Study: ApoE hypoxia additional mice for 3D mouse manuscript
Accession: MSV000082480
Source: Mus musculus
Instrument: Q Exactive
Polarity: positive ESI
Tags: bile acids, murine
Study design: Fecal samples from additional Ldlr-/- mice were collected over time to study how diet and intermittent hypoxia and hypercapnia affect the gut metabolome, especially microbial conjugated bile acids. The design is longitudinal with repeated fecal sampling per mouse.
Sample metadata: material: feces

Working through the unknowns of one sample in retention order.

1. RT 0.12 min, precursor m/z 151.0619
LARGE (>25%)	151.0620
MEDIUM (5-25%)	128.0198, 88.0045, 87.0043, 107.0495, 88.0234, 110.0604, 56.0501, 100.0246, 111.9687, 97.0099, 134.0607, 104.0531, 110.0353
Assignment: Ion formula probably C5H12NO2S+. What was isolated is the M+1 isotope of that ion.

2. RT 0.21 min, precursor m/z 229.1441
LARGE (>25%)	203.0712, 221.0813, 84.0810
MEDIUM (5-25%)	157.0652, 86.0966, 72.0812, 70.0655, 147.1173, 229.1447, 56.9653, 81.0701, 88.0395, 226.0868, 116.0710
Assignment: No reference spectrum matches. No confident formula. Low-mass fragments fit 86.0966 C5H12N+, 84.0810 C5H10N+, 81.0701 C6H9+, 72.0812 C4H10N+, 70.0655 C4H8N+. Possible markers: 86.0966 (leucine or isoleucine immonium), 84.0810 (lysine or pipecolate immonium), 70.0655 (proline immonium).

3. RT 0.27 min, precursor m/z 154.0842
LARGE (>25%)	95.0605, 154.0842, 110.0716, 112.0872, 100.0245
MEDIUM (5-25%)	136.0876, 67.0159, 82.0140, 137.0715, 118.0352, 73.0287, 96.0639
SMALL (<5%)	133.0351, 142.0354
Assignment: The ion is C6H13NNaO2+. Another ion of the same compound would help confirm this.

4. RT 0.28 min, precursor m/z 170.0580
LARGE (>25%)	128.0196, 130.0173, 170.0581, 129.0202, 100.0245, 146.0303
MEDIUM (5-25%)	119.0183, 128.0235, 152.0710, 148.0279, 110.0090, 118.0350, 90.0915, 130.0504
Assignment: The ion is C6H13KNO2+. Another ion of the same compound would help confirm this. Some main peaks are unassigned, so the spectrum may be mixed.

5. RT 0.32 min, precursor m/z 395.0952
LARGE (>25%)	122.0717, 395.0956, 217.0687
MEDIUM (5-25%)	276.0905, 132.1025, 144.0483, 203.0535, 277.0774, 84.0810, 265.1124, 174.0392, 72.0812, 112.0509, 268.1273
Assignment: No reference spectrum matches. No confident formula. Low-mass fragments fit 132.1025 C6H14NO2+, 122.0717 C6H8N3+, 112.0509 C4H6N3O+, 84.0810 C5H10N+, 72.0812 C4H10N+.

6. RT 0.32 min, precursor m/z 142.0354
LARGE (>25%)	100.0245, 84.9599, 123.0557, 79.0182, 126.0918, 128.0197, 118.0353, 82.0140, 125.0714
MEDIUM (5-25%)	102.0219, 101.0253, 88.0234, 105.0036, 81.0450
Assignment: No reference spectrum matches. No confident formula. Mass differences fit C2H2O to 100.0245, C2H4O2 to 82.0140.

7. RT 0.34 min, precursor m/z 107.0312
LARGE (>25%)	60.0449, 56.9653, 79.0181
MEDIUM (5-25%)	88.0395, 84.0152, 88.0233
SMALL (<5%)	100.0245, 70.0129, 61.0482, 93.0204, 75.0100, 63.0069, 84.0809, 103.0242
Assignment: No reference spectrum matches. No confident formula.

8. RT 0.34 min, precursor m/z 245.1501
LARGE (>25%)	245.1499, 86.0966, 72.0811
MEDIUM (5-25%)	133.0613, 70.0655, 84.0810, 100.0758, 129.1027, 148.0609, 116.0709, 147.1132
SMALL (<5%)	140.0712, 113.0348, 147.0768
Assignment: Likely formula C11H20N2O4 ([M+H]+, ion C11H21N2O4+). Likely class: Carboxylic acids and derivatives.
Annotated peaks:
  245.1499 C11H21N2O4+ precursor
  148.0609 C5H10NO4+ (C6H11N lost)
  147.1132 C6H15N2O2+ (C5H6O2 lost)
  147.0768 C5H11N2O3+ (C6H10O lost)
  140.0712 C7H10NO2+ (C4H11NO2 lost)
  133.0613 C4H9N2O3+ (C7H12O lost)
  129.1027 C6H13N2O+ (C5H8O3 lost)
  116.0709 C5H10NO2+ (C6H11NO2 lost)
  113.0348 C4H5N2O2+ (C7H16O2 lost)
  100.0758 C5H10NO+ (C6H11NO3 lost)
  86.0966 C5H12N+ (C6H9NO4 lost)
  84.0810 C5H10N+ (C6H11NO4 lost)
  72.0811 C4H10N+ (C7H11NO4 lost)
  70.0655 C4H8N+ (C7H13NO4 lost)

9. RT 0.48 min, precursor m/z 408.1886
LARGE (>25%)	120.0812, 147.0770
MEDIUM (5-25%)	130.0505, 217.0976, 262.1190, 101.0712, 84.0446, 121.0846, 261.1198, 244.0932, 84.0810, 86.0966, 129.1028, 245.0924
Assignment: Likely Phe-Asn-Gln, NC(=O)CCC(NC(=O)C(CC(N)=O)NC(=O)C(N)Cc1ccccc1)C(=O)O or a close isomer (C18H25N5O6, [M+H]+). Likely class: Polypeptides.
Structure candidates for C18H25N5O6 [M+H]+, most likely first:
  Phe-Asn-Gln, NC(=O)CCC(NC(=O)C(CC(N)=O)NC(=O)C(N)Cc1ccccc1)C(=O)O: 76%
  other: 24%
Annotated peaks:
  262.1190 C13H16N3O3+ (C5H10N2O3 lost)
  261.1198 C9H17N4O5+ (C9H9NO lost)
  245.0924 C13H13N2O3+ (C5H13N3O3 lost)
  244.0932 C9H14N3O5+ (C9H12N2O lost)
  217.0976 C12H13N2O2+ (C6H13N3O4 lost)
  147.0770 C5H11N2O3+
  130.0505 C5H8NO3+
  129.1028 C6H13N2O+
  120.0812 C8H10N+
  101.0712 C4H9N2O+
  86.0966 C5H12N+
  84.0810 C5H10N+
  84.0446 C4H6NO+

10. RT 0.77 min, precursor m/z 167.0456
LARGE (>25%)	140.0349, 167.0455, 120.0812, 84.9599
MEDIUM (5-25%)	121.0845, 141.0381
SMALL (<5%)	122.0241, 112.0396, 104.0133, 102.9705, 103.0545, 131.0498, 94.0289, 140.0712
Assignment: Likely formula C7H6N2O3 ([M+H]+, ion C7H7N2O3+).

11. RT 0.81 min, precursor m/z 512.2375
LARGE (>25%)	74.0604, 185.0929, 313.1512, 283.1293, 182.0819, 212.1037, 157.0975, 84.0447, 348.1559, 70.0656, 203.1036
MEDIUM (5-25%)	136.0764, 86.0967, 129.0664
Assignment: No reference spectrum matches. Tentative formulas, best first: C25H35N3NaO7+ 0.14. Low-mass fragments fit 157.0975 C7H13N2O2+, 136.0764 C8H10NO+, 129.0664 C5H9N2O2+, 86.0967 C5H12N+, 84.0447 C4H6NO+, 74.0604 C3H8NO+, 70.0656 C4H8N+. Possible markers: 136.0764 (tyrosine immonium), 86.0967 (leucine or isoleucine immonium), 84.0447 (glutamate or glutamine fragment).

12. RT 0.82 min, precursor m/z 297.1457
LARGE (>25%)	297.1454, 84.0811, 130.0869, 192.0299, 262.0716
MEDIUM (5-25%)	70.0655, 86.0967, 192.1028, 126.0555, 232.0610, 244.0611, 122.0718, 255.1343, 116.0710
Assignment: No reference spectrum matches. Tentative formulas, best first: C14H21N2O5+ 0.09. Mass differences fit C2H2O to 255.1343. Low-mass fragments fit 130.0869 C6H12NO2+, 126.0555 C6H8NO2+, 122.0718 C6H8N3+, 116.0710 C5H10NO2+, 86.0967 C5H12N+, 84.0811 C5H10N+, 70.0655 C4H8N+. Possible markers: 86.0967 (leucine or isoleucine immonium), 84.0811 (lysine or pipecolate immonium), 70.0655 (proline immonium).

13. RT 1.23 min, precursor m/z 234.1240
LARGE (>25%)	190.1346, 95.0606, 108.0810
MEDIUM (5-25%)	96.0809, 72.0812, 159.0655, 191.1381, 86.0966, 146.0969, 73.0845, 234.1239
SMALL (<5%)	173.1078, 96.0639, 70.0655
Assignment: Likely formula C12H15N3O2 ([M+H]+, ion C12H16N3O2+).
Structure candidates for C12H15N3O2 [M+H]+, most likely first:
  Cc1ccc(C)n1C(Cc1cnc[nH]1)C(=O)O: 36%
  other: 64%
Annotated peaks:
  234.1239 C12H16N3O2+ precursor
  190.1346 C11H16N3+ (CO2 lost)
  173.1078 C11H13N2+ (CH3NO2 lost)
  146.0969 C10H12N+ (C2H4N2O2 lost)
  108.0810 C7H10N+ (C5H6N2O2 lost)
  96.0809 C6H10N+ (C6H6N2O2 lost)
  95.0606 C5H7N2+ (C7H9NO2 lost)
  86.0966 C5H12N+ (C7H4N2O2 lost)
  72.0812 C4H10N+ (C8H6N2O2 lost)

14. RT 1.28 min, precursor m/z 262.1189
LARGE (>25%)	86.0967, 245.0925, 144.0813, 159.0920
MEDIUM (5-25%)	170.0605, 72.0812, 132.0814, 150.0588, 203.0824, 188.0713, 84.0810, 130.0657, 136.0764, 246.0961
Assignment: Likely Trp-gly, NC(Cc1c[nH]c2ccccc12)C(=O)NCC(=O)O or a close isomer (C13H15N3O3, [M+H]+). Likely class: Carboxylic acids and derivatives.
Structure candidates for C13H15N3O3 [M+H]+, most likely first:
  Trp-gly, NC(Cc1c[nH]c2ccccc12)C(=O)NCC(=O)O: 78%
  other: 22%
Annotated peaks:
  245.0925 C13H13N2O3+ (NH3 lost)
  203.0824 C11H11N2O2+ (C2H5NO lost)
  188.0713 C11H10NO2+ (C2H6N2O lost)
  170.0605 C11H8NO+ (C2H8N2O2 lost)
  159.0920 C10H11N2+ (C3H5NO3 lost)
  144.0813 C10H10N+ (C3H6N2O3 lost)
  136.0764 C8H10NO+ (C5H6N2O2 lost)
  132.0814 C9H10N+ (C4H6N2O3 lost)
  130.0657 C9H8N+ (C4H8N2O3 lost)
  86.0967 C5H12N+ (C8H4N2O3 lost)
  84.0810 C5H10N+ (C8H6N2O3 lost)
  72.0812 C4H10N+ (C9H6N2O3 lost)

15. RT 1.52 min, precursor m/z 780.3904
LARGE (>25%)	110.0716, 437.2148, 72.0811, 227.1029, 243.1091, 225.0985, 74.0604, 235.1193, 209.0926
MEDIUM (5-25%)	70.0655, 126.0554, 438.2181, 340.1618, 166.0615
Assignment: Ion formula probably C34H54N9O12+.
Structure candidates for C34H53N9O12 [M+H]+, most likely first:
  CC(=O)NC(C(=O)NC(C(=O)NC(C(=O)N1CCCC1C(=O)N1CCCC1C(=O)NC(Cc1cnc[nH]1)C(=O)NC(CO)C(=O)O)C(C)C)C(C)O)C(C)O (in silico): 16%
  other: 84%
Annotated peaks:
  227.1029 C10H15N2O4+
  209.0926 C10H13N2O3+
  166.0615 C7H8N3O2+
  126.0554 C6H8NO2+
  110.0716 C5H8N3+
  74.0604 C3H8NO+
  72.0811 C4H10N+
  70.0655 C4H8N+

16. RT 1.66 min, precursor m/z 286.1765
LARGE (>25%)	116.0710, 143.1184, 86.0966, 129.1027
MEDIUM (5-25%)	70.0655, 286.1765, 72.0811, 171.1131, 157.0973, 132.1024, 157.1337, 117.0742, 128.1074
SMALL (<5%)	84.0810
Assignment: Tentatively Gly-Ile-Pro, CCC(C)C(NC(=O)CN)C(=O)N1CCCC1C(=O)O or a related isomer (C13H23N3O4, [M+H]+). Likely class: Carboxylic acids and derivatives.
Structure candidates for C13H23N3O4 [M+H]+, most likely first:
  Gly-Ile-Pro, CCC(C)C(NC(=O)CN)C(=O)N1CCCC1C(=O)O: 50%
  Gly-Leu-Pro, CC(C)CC(NC(=O)CN)C(=O)N1CCCC1C(=O)O: 7%
  other: 43%
Annotated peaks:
  286.1765 C13H24N3O4+ precursor
  171.1131 C8H15N2O2+ (C5H9NO2 lost)
  157.1337 C8H17N2O+ (C5H7NO3 lost)
  157.0973 C7H13N2O2+ (C6H11NO2 lost)
  143.1184 C7H15N2O+ (C6H9NO3 lost)
  132.1024 C6H14NO2+ (C7H10N2O2 lost)
  129.1027 C6H13N2O+ (C7H11NO3 lost)
  128.1074 C7H14NO+ (C6H10N2O3 lost)
  116.0710 C5H10NO2+ (C8H14N2O2 lost)
  86.0966 C5H12N+
  84.0810 C5H10N+
  72.0811 C4H10N+
  70.0655 C4H8N+

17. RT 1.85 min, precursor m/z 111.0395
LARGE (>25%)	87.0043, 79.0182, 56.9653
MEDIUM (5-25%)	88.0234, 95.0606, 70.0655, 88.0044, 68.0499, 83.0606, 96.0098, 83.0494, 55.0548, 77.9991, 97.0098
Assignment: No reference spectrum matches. No confident formula.

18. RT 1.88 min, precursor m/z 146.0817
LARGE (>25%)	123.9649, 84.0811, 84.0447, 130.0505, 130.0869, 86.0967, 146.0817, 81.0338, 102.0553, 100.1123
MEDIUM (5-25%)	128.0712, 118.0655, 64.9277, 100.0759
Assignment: Likely formula C6H11NO3 ([M+H]+, ion C6H12NO3+).
Annotated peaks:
  146.0817 C6H12NO3+ precursor
  130.0505 C5H8NO3+ (CH4 lost)
  128.0712 C6H10NO2+ (H2O lost)
  102.0553 C4H8NO2+ (C2H4O lost)
  100.0759 C5H10NO+ (CH2O2 lost)
  84.0811 C5H10N+ (CH2O3 lost)
  84.0447 C4H6NO+ (C2H6O2 lost)
  81.0338 C5H5O+ (CH7NO2 lost)

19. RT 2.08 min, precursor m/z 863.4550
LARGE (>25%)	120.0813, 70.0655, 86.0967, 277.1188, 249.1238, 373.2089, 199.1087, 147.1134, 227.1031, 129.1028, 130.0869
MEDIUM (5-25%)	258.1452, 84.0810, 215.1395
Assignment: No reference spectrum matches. No confident formula. Low-mass fragments fit 147.1134 C6H15N2O2+, 130.0869 C6H12NO2+, 129.1028 C6H13N2O+, 120.0813 C8H10N+, 86.0967 C5H12N+, 84.0810 C5H10N+, 70.0655 C4H8N+. Possible markers: 120.0813 (phenylalanine immonium), 86.0967 (leucine or isoleucine immonium), 84.0810 (lysine or pipecolate immonium).

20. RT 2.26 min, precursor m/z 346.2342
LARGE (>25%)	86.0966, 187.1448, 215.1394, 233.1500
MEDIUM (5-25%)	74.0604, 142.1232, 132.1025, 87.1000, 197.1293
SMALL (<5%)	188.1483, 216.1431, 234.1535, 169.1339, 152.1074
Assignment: Tentatively Thr-Leu-Ile, CCC(C)C(NC(=O)C(CC(C)C)NC(=O)C(N)C(C)O)C(=O)O or a related isomer (C16H31N3O5, [M+H]+). Likely class: Polypeptides.
Structure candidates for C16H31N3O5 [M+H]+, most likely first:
  Thr-Ile-Ile, CCC(C)C(NC(=O)C(NC(=O)C(N)C(C)O)C(C)CC)C(=O)O: 13%
  Thr-Ile-Leu, CCC(C)C(NC(=O)C(N)C(C)O)C(=O)NC(CC(C)C)C(=O)O: 7%
  Thr-Leu-Ile, CCC(C)C(NC(=O)C(CC(C)C)NC(=O)C(N)C(C)O)C(=O)O: 5%
  other: 75%
Annotated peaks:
  233.1500 C10H21N2O4+ (C6H11NO lost)
  215.1394 C10H19N2O3+ (C6H13NO2 lost)
  197.1293 C10H17N2O2+ (C6H15NO3 lost)
  187.1448 C9H19N2O2+ (C7H13NO3 lost)
  169.1339 C9H17N2O+ (C7H15NO4 lost)
  142.1232 C8H16NO+
  132.1025 C6H14NO2+
  86.0966 C5H12N+
  74.0604 C3H8NO+

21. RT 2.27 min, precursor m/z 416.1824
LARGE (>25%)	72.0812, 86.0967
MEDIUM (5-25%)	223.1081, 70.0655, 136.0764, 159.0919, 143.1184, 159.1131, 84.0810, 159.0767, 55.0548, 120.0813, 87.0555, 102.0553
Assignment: Tentatively Tyr-Ser-Phe, NC(Cc1ccc(O)cc1)C(=O)NC(CO)C(=O)NC(Cc1ccccc1)C(=O)O or a related isomer (C21H25N3O6, [M+H]+).
Structure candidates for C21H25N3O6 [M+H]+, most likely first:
  Tyr-Ser-Phe, NC(Cc1ccc(O)cc1)C(=O)NC(CO)C(=O)NC(Cc1ccccc1)C(=O)O: 23%
  Ser-Tyr-Phe, NC(CO)C(=O)NC(Cc1ccc(O)cc1)C(=O)NC(Cc1ccccc1)C(=O)O: 5%
  other: 72%
Annotated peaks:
  223.1081 C11H15N2O3+ (C10H11NO3 lost)
  159.1131 C7H15N2O2+
  159.0919 C10H11N2+
  159.0767 C6H11N2O3+
  143.1184 C7H15N2O+
  136.0764 C8H10NO+
  120.0813 C8H10N+
  102.0553 C4H8NO2+
  87.0555 C3H7N2O+
  86.0967 C5H12N+
  84.0810 C5H10N+
  72.0812 C4H10N+
  70.0655 C4H8N+
  55.0548 C4H7+

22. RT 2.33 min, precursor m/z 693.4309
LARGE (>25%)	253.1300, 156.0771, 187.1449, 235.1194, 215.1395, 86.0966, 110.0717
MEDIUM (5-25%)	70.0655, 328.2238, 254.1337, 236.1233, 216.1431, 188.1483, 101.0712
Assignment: Ion formula probably C33H57N8O8+.
Structure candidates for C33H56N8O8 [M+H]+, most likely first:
  CC(C)CC(NC(=O)C(CC(C)C)NC(=O)C(CC(C)C)NC(=O)C(NC(=O)C1CCCN1)C(C)O)C(=O)NC(Cc1cnc[nH]1)C(=O)O (in silico): 11%
  other: 89%
Annotated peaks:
  328.2238 C16H30N3O4+
  235.1194 C11H15N4O2+
  215.1395 C10H19N2O3+
  187.1449 C9H19N2O2+
  156.0771 C6H10N3O2+
  110.0717 C5H8N3+
  101.0712 C4H9N2O+
  86.0966 C5H12N+
  70.0655 C4H8N+

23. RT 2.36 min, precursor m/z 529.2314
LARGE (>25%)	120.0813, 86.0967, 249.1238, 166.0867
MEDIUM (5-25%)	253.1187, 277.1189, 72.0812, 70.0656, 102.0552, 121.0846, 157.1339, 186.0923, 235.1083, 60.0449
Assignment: Likely formula C26H32N4O8 ([M+H]+, ion C26H33N4O8+).
Structure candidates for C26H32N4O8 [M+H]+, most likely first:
  NC(Cc1ccccc1)C(=O)NC(CCC(=O)O)C(=O)NC(CO)C(=O)NC(Cc1ccccc1)C(=O)O (in silico): 10%
  NC(Cc1ccccc1)C(=O)NC(CCC(=O)O)C(=O)NC(Cc1ccccc1)C(=O)NC(CO)C(=O)O (in silico): 3%
  other: 87%
Annotated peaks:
  277.1189 C14H17N2O4+
  253.1187 C12H17N2O4+
  249.1238 C13H17N2O3+
  235.1083 C12H15N2O3+
  186.0923 C12H12NO+
  166.0867 C9H12NO2+
  157.1339 C8H17N2O+
  120.0813 C8H10N+
  102.0552 C4H8NO2+
  86.0967 C5H12N+
  72.0812 C4H10N+
  70.0656 C4H8N+
  60.0449 C2H6NO+

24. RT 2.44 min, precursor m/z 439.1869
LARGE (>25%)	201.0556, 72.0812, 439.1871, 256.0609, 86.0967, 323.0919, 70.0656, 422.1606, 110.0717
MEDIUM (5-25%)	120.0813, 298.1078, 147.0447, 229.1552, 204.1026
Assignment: Likely formula C24H26N2O6 ([M+H]+, ion C24H27N2O6+).
Annotated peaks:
  439.1871 C24H27N2O6+ precursor
  422.1606 C24H24NO6+ (NH3 lost)
  323.0919 C19H15O5+ (C5H12N2O lost)
  298.1078 C17H16NO4+ (C7H11NO2 lost)
  256.0609 C14H10NO4+ (C10H17NO2 lost)
  204.1026 C12H14NO2+
  201.0556 C12H9O3+
  147.0447 C9H7O2+
  120.0813 C8H10N+
  86.0967 C5H12N+
  72.0812 C4H10N+
  70.0656 C4H8N+

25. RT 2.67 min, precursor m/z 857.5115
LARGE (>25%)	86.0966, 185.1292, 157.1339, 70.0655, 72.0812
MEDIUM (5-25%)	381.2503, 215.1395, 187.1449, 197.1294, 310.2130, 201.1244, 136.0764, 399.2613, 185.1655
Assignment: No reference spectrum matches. No confident formula. Low-mass fragments fit 157.1339 C8H17N2O+, 136.0764 C8H10NO+, 86.0966 C5H12N+, 72.0812 C4H10N+, 70.0655 C4H8N+. Possible markers: 86.0966 (leucine or isoleucine immonium), 70.0655 (proline immonium).

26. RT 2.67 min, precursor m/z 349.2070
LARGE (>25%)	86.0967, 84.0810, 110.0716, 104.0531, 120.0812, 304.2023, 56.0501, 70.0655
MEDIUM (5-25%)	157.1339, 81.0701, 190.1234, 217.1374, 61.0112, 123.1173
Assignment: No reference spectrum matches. No confident formula. Low-mass fragments fit 157.1339 C8H17N2O+, 123.1173 C9H15+, 120.0812 C8H10N+, 110.0716 C5H8N3+, 86.0967 C5H12N+, 84.0810 C5H10N+, 81.0701 C6H9+, 70.0655 C4H8N+, 56.0501 C3H6N+. Possible markers: 120.0812 (phenylalanine immonium), 110.0716 (histidine immonium), 86.0967 (leucine or isoleucine immonium).

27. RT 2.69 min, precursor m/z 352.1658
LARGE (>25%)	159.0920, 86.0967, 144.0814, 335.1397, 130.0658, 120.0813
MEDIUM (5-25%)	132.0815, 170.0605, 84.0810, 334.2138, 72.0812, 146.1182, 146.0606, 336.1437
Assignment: Likely Trp-Phe, NC(Cc1c[nH]c2ccccc12)C(=O)NC(Cc1ccccc1)C(=O)O or a close isomer (C20H21N3O3, [M+H]+). Likely class: Carboxylic acids and derivatives.
Structure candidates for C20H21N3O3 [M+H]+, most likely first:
  Trp-Phe, NC(Cc1c[nH]c2ccccc12)C(=O)NC(Cc1ccccc1)C(=O)O: 82%
  H-phe-trp-oh, NC(Cc1ccccc1)C(=O)NC(Cc1c[nH]c2ccccc12)C(=O)O: 4%
  other: 14%
Annotated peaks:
  335.1397 C20H19N2O3+ (NH3 lost)
  170.0605 C11H8NO+ (C9H14N2O2 lost)
  159.0920 C10H11N2+ (C10H11NO3 lost)
  146.0606 C9H8NO+
  144.0814 C10H10N+
  132.0815 C9H10N+
  130.0658 C9H8N+
  120.0813 C8H10N+
  86.0967 C5H12N+
  84.0810 C5H10N+
  72.0812 C4H10N+

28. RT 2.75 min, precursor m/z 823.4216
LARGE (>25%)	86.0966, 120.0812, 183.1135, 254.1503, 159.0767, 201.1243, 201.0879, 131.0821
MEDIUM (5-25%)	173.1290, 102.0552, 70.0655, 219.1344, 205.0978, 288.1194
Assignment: Ion formula probably C37H59N8O13+.
Annotated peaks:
  288.1194 C11H18N3O6+
  254.1503 C12H20N3O3+
  219.1344 C9H19N2O4+
  205.0978 C11H13N2O2+
  201.1243 C9H17N2O3+
  201.0879 C8H13N2O4+
  183.1135 C9H15N2O2+
  173.1290 C8H17N2O2+
  159.0767 C6H11N2O3+
  131.0821 C5H11N2O2+
  120.0812 C8H10N+
  102.0552 C4H8NO2+
  86.0966 C5H12N+
  70.0655 C4H8N+

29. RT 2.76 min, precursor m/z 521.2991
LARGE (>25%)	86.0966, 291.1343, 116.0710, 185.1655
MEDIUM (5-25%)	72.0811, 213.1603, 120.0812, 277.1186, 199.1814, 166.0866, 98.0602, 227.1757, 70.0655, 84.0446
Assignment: Likely formula C26H40N4O7 ([M+H]+, ion C26H41N4O7+). This scan alone may not settle the call.
Structure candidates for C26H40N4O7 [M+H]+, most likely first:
  CCC(C)C(N)C(=O)NC(C(=O)NC(CCC(=O)O)C(=O)NC(Cc1ccccc1)C(=O)O)C(C)CC (in silico): 9%
  CCC(C)C(N)C(=O)NC(CC(C)C)C(=O)NC(CCC(=O)O)C(=O)NC(Cc1ccccc1)C(=O)O (in silico): 3%
  CCC(C)C(NC(=O)C(N)CC(C)C)C(=O)NC(CCC(=O)O)C(=O)NC(Cc1ccccc1)C(=O)O (in silico): 3%
  other: 85%
Annotated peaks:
  291.1343 C15H19N2O4+
  277.1186 C14H17N2O4+
  227.1757 C12H23N2O2+
  213.1603 C11H21N2O2+
  199.1814 C11H23N2O+
  185.1655 C10H21N2O+
  166.0866 C9H12NO2+
  120.0812 C8H10N+
  116.0710 C5H10NO2+
  98.0602 C5H8NO+
  86.0966 C5H12N+
  84.0446 C4H6NO+
  72.0811 C4H10N+
  70.0655 C4H8N+
